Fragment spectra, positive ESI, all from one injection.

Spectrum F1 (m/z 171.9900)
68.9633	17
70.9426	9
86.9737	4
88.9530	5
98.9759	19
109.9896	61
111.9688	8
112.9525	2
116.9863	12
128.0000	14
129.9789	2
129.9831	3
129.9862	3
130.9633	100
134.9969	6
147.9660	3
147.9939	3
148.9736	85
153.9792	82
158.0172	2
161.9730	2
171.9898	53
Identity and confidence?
Likely inorganic or metal-containing ion. Estimated probability 0.80. Observed at 22.0 min.

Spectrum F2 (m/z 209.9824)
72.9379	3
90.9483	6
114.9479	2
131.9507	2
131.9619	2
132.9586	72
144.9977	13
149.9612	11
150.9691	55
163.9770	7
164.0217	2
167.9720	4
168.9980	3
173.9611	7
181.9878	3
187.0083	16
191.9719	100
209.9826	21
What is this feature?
Likely inorganic or metal-containing ion. Estimated probability 0.80. Observed at 22.0 min.

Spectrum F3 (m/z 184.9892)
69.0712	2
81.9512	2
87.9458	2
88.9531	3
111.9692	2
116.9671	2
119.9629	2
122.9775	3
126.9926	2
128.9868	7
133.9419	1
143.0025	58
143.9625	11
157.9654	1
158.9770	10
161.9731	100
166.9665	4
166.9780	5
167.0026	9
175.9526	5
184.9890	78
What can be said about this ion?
Likely inorganic or metal-containing ion. Estimated probability 0.80. Observed at 22.0 min.

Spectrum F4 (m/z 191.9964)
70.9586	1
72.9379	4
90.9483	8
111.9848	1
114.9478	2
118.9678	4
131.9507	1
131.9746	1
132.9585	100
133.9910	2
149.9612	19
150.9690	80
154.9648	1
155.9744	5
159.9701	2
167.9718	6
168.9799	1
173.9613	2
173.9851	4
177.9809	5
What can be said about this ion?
Likely inorganic or metal-containing ion. Estimated probability 0.80. Observed at 22.0 min.

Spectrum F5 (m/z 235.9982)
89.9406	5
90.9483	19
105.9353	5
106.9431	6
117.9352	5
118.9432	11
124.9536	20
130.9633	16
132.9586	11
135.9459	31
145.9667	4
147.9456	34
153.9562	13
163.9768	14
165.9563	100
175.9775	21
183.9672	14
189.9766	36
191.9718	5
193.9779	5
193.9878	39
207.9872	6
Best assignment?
Likely inorganic or metal-containing ion. Estimated probability 0.80. Observed at 22.0 min.

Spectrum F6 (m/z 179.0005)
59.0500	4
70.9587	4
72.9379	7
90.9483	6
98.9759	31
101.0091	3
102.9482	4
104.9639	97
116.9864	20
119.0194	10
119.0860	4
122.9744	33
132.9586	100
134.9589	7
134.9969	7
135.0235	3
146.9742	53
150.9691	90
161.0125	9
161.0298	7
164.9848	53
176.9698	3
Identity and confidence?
Likely inorganic or metal-containing ion. Estimated probability 0.80. Observed at 22.0 min.

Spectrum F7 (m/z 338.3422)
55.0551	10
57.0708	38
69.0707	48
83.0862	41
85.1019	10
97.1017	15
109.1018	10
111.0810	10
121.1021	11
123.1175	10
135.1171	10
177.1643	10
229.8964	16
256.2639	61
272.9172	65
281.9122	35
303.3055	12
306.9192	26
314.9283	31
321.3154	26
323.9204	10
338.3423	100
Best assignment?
Precursor loses NH3 to 321.3154, H2O + NH3 to 303.3055. Fragments: 256.2639 C16H34NO+, 83.0862 C6H11+, 69.0707 C5H9+. Ion C22H44NO+, likely [M+H]+ of C22H43NO; structure open. Estimated probability 0.86. Observed at 22.0 min.

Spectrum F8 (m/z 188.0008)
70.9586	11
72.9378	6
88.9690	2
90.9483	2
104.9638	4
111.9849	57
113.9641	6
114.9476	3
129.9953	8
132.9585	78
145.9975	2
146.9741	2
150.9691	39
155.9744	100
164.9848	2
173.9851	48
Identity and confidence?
Likely inorganic or metal-containing ion. Estimated probability 0.80. Observed at 22.0 min.

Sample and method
Instrument: Q Exactive
Run type: blank
Data set: Tiny Earth JGI strains Batch 1
Tags: Tiny Earth, JGI, Antibiotic Discovery
MassIVE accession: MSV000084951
